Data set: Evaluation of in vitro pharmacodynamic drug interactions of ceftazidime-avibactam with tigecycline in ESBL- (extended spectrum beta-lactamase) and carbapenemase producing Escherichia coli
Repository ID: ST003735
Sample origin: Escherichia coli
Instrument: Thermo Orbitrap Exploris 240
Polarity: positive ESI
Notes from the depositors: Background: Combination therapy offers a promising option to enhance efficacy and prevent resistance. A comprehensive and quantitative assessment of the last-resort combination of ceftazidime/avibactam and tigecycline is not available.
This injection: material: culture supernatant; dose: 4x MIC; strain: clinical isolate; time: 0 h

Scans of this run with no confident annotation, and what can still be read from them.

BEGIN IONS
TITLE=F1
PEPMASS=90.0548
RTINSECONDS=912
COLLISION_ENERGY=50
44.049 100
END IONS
Likely formula C3H7NO2 ([M+H]+, ion C3H8NO2+). Estimated probability 0.76.
Ranked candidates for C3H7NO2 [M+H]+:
- 0.34 Alanine, CC(N)C(=O)O
- 0.04 beta-Alanine, NCCC(=O)O
- 0.04 Sarcosine, CNCC(=O)O
- 0.58 other
Assigned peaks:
- 44.049: C2H6N+ (CH2O2 lost)

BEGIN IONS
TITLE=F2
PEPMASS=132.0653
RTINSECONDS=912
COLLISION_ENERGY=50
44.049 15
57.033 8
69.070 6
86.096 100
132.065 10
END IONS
Composition C5H10NO3+; not identified further. Some main peaks are unassigned, so the spectrum may be mixed. The spectrum may be mixed.

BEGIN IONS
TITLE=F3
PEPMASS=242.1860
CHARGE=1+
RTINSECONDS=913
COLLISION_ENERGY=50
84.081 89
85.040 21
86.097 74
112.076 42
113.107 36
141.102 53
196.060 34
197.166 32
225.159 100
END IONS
Likely formula C12H23N3O2 ([M+H]+, ion C12H24N3O2+). Estimated probability 0.74.
Ranked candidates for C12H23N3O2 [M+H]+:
- 0.34 3-(4-aminobutyl)-6-(2-methylpropyl)piperazine-2,5-dione, CC(C)CC1NC(=O)C(CCCCN)NC1=O
- 0.12 3-(4-aminobutyl)-6-[(2S)-butan-2-yl]piperazine-2,5-dione, CCC(C)C1NC(=O)C(CCCCN)NC1=O (in silico)
- 0.54 other
Assigned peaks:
- 84.081: C5H10N+
- 85.040: C3H5N2O+
- 86.097: C5H12N+
- 112.076: C6H10NO+
- 113.107: C6H13N2+
- 141.102: C7H13N2O+
- 225.159: C12H21N2O2+ (NH3 lost)

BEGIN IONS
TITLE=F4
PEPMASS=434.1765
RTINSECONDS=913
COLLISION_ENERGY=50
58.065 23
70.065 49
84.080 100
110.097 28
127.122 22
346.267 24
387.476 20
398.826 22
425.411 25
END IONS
Small ions: 84.080 C5H10N+, 70.065 C4H8N+, 58.065 C3H8N+. Formula candidates: C17H28N3O10+ (43% of fragment height). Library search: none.

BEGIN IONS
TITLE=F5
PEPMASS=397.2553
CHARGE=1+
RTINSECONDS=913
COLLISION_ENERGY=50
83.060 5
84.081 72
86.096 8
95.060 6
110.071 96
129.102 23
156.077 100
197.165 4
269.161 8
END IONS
[M+H]+ of C18H32N6O4; a weak lead is CC(C)CC(NC(=O)C(Cc1cnc[nH]1)NC(=O)C(N)CCCCN)C(=O)O or something close to it. Likely class: Polypeptides. Estimated probability 0.53.
Assigned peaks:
- 83.060: C4H7N2+
- 84.081: C5H10N+
- 86.096: C5H12N+
- 95.060: C5H7N2+
- 110.071: C5H8N3+
- 129.102: C6H13N2O+
- 156.077: C6H10N3O2+
- 197.165: C11H21N2O+
- 269.161: C12H21N4O3+

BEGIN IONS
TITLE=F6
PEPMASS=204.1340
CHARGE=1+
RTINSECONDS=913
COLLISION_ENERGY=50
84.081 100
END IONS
[M+H]+ of C8H17N3O3; a weak lead is lysylglycine, NCCCCC(N)C(=O)NCC(=O)O or something close to it. Likely class: Carboxylic acids and derivatives. Estimated probability 0.67.
Ranked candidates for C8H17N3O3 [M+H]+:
- 0.67 lysylglycine, NCCCCC(N)C(=O)NCC(=O)O
- 0.33 other
Assigned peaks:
- 84.081: C5H10N+

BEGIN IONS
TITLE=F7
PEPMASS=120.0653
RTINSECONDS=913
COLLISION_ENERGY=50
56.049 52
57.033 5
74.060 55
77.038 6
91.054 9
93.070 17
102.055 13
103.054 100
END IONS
Composition C4H10NO3+; not identified further. Likely class: Carboxylic acids and derivatives. Estimated probability 1.00.
Assigned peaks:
- 56.049: C3H6N+ (CH2O2 + H2O lost)
- 57.033: C3H5O+ (CH5NO2 lost)
- 74.060: C3H8NO+ (CH2O2 lost)
- 102.055: C4H8NO2+ (H2O lost)

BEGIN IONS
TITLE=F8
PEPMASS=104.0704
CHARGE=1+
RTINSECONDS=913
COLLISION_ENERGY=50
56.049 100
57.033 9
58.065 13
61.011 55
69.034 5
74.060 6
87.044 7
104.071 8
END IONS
Likely formula C4H9NO2 ([M+H]+, ion C4H10NO2+). Estimated probability 0.86.
Ranked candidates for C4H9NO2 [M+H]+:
- 0.11 (3-aminooxetan-3-yl)methanol, NC1(CO)COC1
- 0.89 other
Assigned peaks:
- 56.049: C3H6N+ (CH4O2 lost)
- 57.033: C3H5O+ (CH5NO lost)
- 58.065: C3H8N+ (CH2O2 lost)
- 69.034: C4H5O+ (H2O + NH3 lost)
- 74.060: C3H8NO+ (CH2O lost)
- 87.044: C4H7O2+ (NH3 lost)
- 104.071: precursor

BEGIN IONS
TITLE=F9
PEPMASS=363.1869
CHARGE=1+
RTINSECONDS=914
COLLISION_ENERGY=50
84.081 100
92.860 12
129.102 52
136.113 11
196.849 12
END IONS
Best ion formula, uncertain: C14H27N4O7+. Estimated probability 0.56.
Ranked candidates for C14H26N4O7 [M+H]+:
- 0.28 Lys-Ser-Glu, NCCCCC(N)C(=O)NC(CO)C(=O)NC(CCC(=O)O)C(=O)O
- 0.04 Asp-Lys-Thr, CC(O)C(NC(=O)C(CCCCN)NC(=O)C(N)CC(=O)O)C(=O)O
- 0.03 Lys-Asp-Thr, CC(O)C(NC(=O)C(CC(=O)O)NC(=O)C(N)CCCCN)C(=O)O
- 0.65 other
Assigned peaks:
- 84.081: C5H10N+
- 129.102: C6H13N2O+
- 136.113: C9H14N+

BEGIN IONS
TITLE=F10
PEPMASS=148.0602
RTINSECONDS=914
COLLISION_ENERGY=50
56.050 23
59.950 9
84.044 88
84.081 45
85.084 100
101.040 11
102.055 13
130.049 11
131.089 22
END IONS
Composition C5H10NO4+; not identified further. May be an in-source fragment. The spectrum may be mixed.

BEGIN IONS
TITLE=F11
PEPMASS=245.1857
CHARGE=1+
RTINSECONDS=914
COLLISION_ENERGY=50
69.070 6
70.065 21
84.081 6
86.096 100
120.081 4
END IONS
[M+H]+ of C12H24N2O3; a weak lead is H-Leu-Ile-OH, CCC(C)C(NC(=O)C(N)CC(C)C)C(=O)O or something close to it. Likely class: Carboxylic acids and derivatives. Estimated probability 0.57.
Assigned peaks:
- 69.070: C5H9+
- 70.065: C4H8N+
- 84.081: C5H10N+
- 86.096: C5H12N+
- 120.081: C8H10N+

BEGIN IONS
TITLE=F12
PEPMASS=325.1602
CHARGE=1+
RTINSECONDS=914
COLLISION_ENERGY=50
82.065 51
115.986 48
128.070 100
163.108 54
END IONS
Likely formula C12H24N2O8 ([M+H]+, ion C12H25N2O8+). Estimated probability 0.82.
Ranked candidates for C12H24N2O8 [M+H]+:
- 0.47 5-(beta-galactosyloxy)-lysine, NCC(CCC(N)C(=O)O)OC1OC(CO)C(O)C(O)C1O
- 0.10 2'-deamino-2'-hydroxyparomamine, NC1CC(N)C(OC2OC(CO)C(O)C(O)C2O)C(O)C1O
- 0.43 other
Assigned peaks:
- 82.065: C5H8N+
- 128.070: C6H10NO2+
- 163.108: C6H15N2O3+

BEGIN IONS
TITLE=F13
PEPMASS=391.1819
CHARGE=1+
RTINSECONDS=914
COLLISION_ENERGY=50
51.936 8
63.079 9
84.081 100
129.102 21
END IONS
Likely formula C15H26N4O8 ([M+H]+, ion C15H27N4O8+). A better scan would help confirm this. Estimated probability 0.93.
Ranked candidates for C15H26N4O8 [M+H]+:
- 0.07 alanyl-gamma-glutamyl-meso-diaminopimelic acid, CC(N)C(=O)NC(CCC(=O)NC(CCCC(N)C(=O)O)C(=O)O)C(=O)O
- 0.03 CC(N)C(=O)NC(CCC(=O)O)C(=O)NC(CCCC(N)C(=O)O)C(=O)O
- 0.90 other
Assigned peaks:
- 84.081: C5H10N+
- 129.102: C6H13N2O+

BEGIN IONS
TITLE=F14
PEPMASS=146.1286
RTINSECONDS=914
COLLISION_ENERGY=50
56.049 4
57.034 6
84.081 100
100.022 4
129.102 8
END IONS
[M+H]+ of C6H15N3O; best candidate, uncertain: Lysinamide, NCCCCC(N)C(N)=O. Likely class: Carboxylic acids and derivatives. Estimated probability 0.67.
Ranked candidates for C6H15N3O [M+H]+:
- 0.67 Lysinamide, NCCCCC(N)C(N)=O
- 0.33 other
Assigned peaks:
- 56.049: C3H6N+ (C3H10N2O lost)
- 57.034: C3H5O+ (C3H11N3 lost)
- 84.081: C5H10N+ (CH6N2O lost)
- 129.102: C6H13N2O+ (NH3 lost)

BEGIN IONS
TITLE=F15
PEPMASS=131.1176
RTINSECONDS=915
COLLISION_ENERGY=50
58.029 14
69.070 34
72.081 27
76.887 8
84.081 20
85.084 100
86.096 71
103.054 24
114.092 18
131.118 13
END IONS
Composition C6H15N2O+; not identified further. Likely class: Carboxylic acids and derivatives. Estimated probability 1.00.
Assigned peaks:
- 58.029: C2H4NO+ (C4H11N lost)
- 69.070: C5H9+ (CH6N2O lost)
- 72.081: C4H10N+ (C2H5NO lost)
- 84.081: C5H10N+ (CH5NO lost)
- 86.096: C5H12N+ (CH3NO lost)
- 114.092: C6H12NO+ (NH3 lost)
- 131.118: precursor

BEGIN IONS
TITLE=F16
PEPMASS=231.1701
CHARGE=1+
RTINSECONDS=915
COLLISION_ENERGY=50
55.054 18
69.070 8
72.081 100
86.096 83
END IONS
[M+H]+ of C11H22N2O3; a weak lead is ValylIsoleucine, CCC(C)C(NC(=O)C(N)C(C)C)C(=O)O or something close to it. Likely class: Carboxylic acids and derivatives. Estimated probability 0.55.
Assigned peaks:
- 55.054: C4H7+
- 69.070: C5H9+
- 72.081: C4H10N+
- 86.096: C5H12N+

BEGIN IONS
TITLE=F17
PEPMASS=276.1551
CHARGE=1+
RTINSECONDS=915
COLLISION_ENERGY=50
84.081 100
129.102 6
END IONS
[M+H]+ of C11H21N3O5; a weak lead is lysylglutamic acid, NCCCCC(N)C(=O)NC(CCC(=O)O)C(=O)O or something close to it. Likely class: Carboxylic acids and derivatives. Estimated probability 0.54.
Ranked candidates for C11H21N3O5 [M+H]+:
- 0.54 lysylglutamic acid, NCCCCC(N)C(=O)NC(CCC(=O)O)C(=O)O
- 0.03 gamma-Glutamyllysine, NCCCCC(NC(=O)CCC(N)C(=O)O)C(=O)O
- 0.43 other
Assigned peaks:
- 84.081: C5H10N+
- 129.102: C6H13N2O+

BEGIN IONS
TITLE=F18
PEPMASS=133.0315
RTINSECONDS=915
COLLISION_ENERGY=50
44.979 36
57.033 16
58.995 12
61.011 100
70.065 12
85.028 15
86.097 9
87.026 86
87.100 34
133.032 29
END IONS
Losses from the precursor: CH2O2 to 87.026. Small ions: 85.028 C4H5O2+, 57.033 C3H5O+. No formula scored well. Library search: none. The spectrum may be mixed.

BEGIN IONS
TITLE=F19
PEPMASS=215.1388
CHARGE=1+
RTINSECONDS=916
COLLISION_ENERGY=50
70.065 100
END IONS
Likely H-Pro-Val-OH, CC(C)C(NC(=O)C1CCCN1)C(=O)O or a close isomer (C10H18N2O3, [M+H]+). Likely class: Carboxylic acids and derivatives. Estimated probability 0.78.
Ranked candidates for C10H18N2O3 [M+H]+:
- 0.78 H-Pro-Val-OH, CC(C)C(NC(=O)C1CCCN1)C(=O)O
- 0.22 other
Assigned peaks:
- 70.065: C4H8N+

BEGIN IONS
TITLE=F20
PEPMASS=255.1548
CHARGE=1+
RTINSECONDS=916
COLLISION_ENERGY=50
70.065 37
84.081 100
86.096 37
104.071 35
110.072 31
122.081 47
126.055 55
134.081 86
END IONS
Likely formula C9H22N2O6 ([M+H]+, ion C9H23N2O6+). Estimated probability 0.87.
Ranked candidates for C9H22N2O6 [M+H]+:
- 0.14 OCC(CO)(CO)NCNC(CO)(CO)CO (in silico)
- 0.04 OCC(CO)N(CO)CN(CO)C(CO)CO (in silico)
- 0.82 other
Assigned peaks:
- 70.065: C4H8N+
- 84.081: C5H10N+
- 86.096: C5H12N+
- 104.071: C4H10NO2+
- 122.081: C4H12NO3+
- 126.055: C6H8NO2+
- 134.081: C5H12NO3+

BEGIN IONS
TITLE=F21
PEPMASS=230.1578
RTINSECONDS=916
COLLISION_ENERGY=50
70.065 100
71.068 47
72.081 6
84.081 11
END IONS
Composition C11H21N2O3+; not identified further. What was isolated is the M+1 isotope of that ion. Estimated probability 0.93.

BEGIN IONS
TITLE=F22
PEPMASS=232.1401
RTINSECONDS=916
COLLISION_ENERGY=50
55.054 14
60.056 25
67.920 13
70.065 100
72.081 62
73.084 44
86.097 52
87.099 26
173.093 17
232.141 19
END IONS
[M+H]+ of C8H17N5O3; a weak lead is Gly-Arg, N=C(N)NCCCC(NC(=O)CN)C(=O)O or something close to it. Likely class: Carboxylic acids and derivatives. A better scan would help confirm this. Estimated probability 0.60. The spectrum may be mixed.
Ranked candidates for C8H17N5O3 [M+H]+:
- 0.60 Gly-Arg, N=C(N)NCCCC(NC(=O)CN)C(=O)O
- 0.03 Arginylglycine, N=C(N)NCCCC(N)C(=O)NCC(=O)O
- 0.37 other
Assigned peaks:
- 55.054: C4H7+
- 70.065: C4H8N+
- 72.081: C4H10N+
- 86.097: C5H12N+
- 232.141: precursor

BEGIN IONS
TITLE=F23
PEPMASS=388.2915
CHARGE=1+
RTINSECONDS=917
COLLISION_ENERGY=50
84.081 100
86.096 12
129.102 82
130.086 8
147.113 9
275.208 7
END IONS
Likely formula C18H37N5O4 ([M+H]+, ion C18H38N5O4+). Estimated probability 0.99.
Ranked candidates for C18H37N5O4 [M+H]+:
- 0.13 lysylleucyllysine, CC(C)CC(NC(=O)C(N)CCCCN)C(=O)NC(CCCCN)C(=O)O
- 0.04 leucyllysyllysine, CC(C)CC(N)C(=O)NC(CCCCN)C(=O)NC(CCCCN)C(=O)O
- 0.04 lysylisoleucyllysine, CCC(C)C(NC(=O)C(N)CCCCN)C(=O)NC(CCCCN)C(=O)O
- 0.79 other
Assigned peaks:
- 84.081: C5H10N+
- 86.096: C5H12N+
- 129.102: C6H13N2O+
- 130.086: C6H12NO2+
- 147.113: C6H15N2O2+
- 275.208: C12H27N4O3+

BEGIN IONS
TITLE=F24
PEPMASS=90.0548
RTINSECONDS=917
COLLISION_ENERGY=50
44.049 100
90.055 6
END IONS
Likely formula C3H7NO2 ([M+H]+, ion C3H8NO2+). Estimated probability 0.76.
Ranked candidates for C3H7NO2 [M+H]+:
- 0.34 Alanine, CC(N)C(=O)O
- 0.04 Sarcosine, CNCC(=O)O
- 0.04 beta-Alanine, NCCC(=O)O
- 0.58 other
Assigned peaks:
- 44.049: C2H6N+ (CH2O2 lost)
- 90.055: precursor

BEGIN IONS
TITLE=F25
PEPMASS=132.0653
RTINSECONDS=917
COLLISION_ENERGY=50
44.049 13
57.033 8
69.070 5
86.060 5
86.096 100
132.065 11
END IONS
Composition C5H10NO3+; not identified further. Some main peaks are unassigned, so the spectrum may be mixed. The spectrum may be mixed.

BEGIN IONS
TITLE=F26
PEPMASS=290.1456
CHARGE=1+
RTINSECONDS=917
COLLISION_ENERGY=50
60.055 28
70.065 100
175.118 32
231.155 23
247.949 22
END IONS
Best ion formula, uncertain: C10H20N5O5+. Estimated probability 0.52.
Ranked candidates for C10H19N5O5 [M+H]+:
- 0.15 beta-Asp-Arg, N=C(N)NCCCC(NC(=O)CC(N)C(=O)O)C(=O)O
- 0.85 other
Assigned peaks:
- 70.065: C4H8N+

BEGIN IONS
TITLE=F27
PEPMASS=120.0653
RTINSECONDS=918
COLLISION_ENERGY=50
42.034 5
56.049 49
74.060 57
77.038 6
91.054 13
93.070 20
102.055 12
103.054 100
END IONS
Composition C4H10NO3+; not identified further.

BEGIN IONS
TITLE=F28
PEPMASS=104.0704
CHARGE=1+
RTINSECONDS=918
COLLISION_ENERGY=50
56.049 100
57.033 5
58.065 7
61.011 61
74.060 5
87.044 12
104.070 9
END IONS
Likely formula C4H9NO2 ([M+H]+, ion C4H10NO2+). Estimated probability 0.86.
Ranked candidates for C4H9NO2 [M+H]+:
- 0.11 (3-aminooxetan-3-yl)methanol, NC1(CO)COC1
- 0.89 other
Assigned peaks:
- 56.049: C3H6N+ (CH4O2 lost)
- 57.033: C3H5O+ (CH5NO lost)
- 58.065: C3H8N+ (CH2O2 lost)
- 74.060: C3H8NO+ (CH2O lost)
- 87.044: C4H7O2+ (NH3 lost)
- 104.070: precursor

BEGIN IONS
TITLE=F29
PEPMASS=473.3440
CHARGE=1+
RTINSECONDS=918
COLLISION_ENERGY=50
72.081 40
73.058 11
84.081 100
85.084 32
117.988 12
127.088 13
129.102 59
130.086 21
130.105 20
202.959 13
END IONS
Best ion formula, uncertain: C22H45N6O5+. Estimated probability 0.77.
Assigned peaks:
- 72.081: C4H10N+
- 84.081: C5H10N+
- 129.102: C6H13N2O+
- 130.086: C6H12NO2+

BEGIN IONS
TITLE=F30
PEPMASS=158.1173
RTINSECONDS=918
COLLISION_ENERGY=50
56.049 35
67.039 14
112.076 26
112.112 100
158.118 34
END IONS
Likely formula C8H15NO2 ([M+H]+, ion C8H16NO2+). Estimated probability 0.84.
Assigned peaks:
- 56.049: C3H6N+
- 112.076: C6H10NO+ (C2H6O lost)
- 112.112: C7H14N+ (CH2O2 lost)
- 158.118: precursor

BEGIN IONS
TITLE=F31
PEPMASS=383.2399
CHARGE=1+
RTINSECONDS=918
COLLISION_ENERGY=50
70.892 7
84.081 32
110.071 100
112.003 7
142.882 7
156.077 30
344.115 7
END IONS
[M+H]+ of C17H30N6O4; a weak lead is CC(C)C(NC(=O)C(N)CCCCN)C(=O)NC(Cc1cnc[nH]1)C(=O)O or something close to it. Estimated probability 0.59.
Ranked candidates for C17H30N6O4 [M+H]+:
- 0.59 CC(C)C(NC(=O)C(N)CCCCN)C(=O)NC(Cc1cnc[nH]1)C(=O)O
- 0.41 other
Assigned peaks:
- 84.081: C5H10N+
- 110.071: C5H8N3+
- 112.003: C4H2NO3+
- 156.077: C6H10N3O2+

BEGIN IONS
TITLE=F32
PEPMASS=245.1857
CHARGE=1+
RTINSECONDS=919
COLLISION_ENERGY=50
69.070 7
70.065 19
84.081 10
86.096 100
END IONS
[M+H]+ of C12H24N2O3; a weak lead is H-Leu-Ile-OH, CCC(C)C(NC(=O)C(N)CC(C)C)C(=O)O or something close to it. Estimated probability 0.57.
Assigned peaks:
- 69.070: C5H9+
- 70.065: C4H8N+
- 84.081: C5H10N+
- 86.096: C5H12N+

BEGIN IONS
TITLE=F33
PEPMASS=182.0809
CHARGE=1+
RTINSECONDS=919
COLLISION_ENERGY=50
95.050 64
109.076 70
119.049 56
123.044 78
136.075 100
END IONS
Likely formula C9H11NO3 ([M+H]+, ion C9H12NO3+). Estimated probability 0.84.
Ranked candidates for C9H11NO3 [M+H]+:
- 0.43 Tyrosine, NC(Cc1ccc(O)cc1)C(=O)O
- 0.07 o-Tyrosine, NC(Cc1ccccc1O)C(=O)O
- 0.05 3-Hydroxyphenylalanine, NC(Cc1cccc(O)c1)C(=O)O
- 0.45 other
Assigned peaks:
- 95.050: C6H7O+ (C3H5NO2 lost)
- 119.049: C8H7O+ (CH5NO2 lost)
- 123.044: C7H7O2+ (C2H5NO lost)
- 136.075: C8H10NO+ (CH2O2 lost)

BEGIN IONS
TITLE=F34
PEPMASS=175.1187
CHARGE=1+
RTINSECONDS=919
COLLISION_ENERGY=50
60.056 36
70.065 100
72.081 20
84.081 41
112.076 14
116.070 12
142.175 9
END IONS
Composition C6H15N4O2+; not identified further. Likely class: Carboxylic acids and derivatives. A better scan would help confirm this. Estimated probability 0.98.
Assigned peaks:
- 70.065: C4H8N+
- 72.081: C4H10N+
- 84.081: C5H10N+ (CH5N3O2 lost)
- 116.070: C5H10NO2+ (CH5N3 lost)
